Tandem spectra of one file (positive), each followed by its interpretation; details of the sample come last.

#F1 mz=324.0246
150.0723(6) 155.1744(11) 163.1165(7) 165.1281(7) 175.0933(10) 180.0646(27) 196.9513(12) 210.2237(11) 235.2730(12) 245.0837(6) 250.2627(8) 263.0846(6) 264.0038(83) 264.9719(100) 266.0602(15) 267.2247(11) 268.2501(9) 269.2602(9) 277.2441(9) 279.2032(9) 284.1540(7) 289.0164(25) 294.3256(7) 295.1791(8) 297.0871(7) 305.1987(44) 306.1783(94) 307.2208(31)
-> Losses from the precursor: C2H4O2 to 264.0038. Retention time: 5024 s.

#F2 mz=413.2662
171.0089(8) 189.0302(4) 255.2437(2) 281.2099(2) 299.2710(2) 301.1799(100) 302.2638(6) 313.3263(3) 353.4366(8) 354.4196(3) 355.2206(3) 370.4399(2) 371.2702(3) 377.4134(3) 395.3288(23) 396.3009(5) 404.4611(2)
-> Tentative composition C24H38NaO4+. Class: Phenol esters. Retention time: 5085 s.

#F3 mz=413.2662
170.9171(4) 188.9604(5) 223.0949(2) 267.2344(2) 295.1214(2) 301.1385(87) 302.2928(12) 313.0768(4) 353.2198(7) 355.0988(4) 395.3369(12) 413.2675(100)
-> Tentative composition C24H38NaO4+. Retention time: 5274 s.

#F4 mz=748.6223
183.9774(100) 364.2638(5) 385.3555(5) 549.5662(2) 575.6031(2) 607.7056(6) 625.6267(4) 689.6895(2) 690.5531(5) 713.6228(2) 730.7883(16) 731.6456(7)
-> Tentative composition C42H87NO7P+. Retention time: 5360 s.

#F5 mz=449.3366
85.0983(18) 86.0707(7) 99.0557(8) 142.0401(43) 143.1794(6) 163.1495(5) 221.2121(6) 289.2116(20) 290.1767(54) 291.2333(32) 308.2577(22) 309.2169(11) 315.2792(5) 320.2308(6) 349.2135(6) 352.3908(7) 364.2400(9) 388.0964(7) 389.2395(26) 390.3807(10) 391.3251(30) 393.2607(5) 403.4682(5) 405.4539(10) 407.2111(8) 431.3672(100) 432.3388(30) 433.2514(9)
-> Fragments with one fitting formula: 143.1794 C10H23+, 99.0557 C4H7N2O+, 86.0707 C3H8N3+. Retention time: 5391 s.

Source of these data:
Sample origin: Homo sapiens
Acquired on: LTQ Orbitrap Velos
Preparation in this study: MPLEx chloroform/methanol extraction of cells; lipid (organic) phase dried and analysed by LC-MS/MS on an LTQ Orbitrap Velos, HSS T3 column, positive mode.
This injection: method: lipidomics LC-MS/MS, positive mode, HSS T3, LTQ Orbitrap Velos; time: 36 h; material: primary lung fibroblasts; treatment: icMERS-CoV infection
Project: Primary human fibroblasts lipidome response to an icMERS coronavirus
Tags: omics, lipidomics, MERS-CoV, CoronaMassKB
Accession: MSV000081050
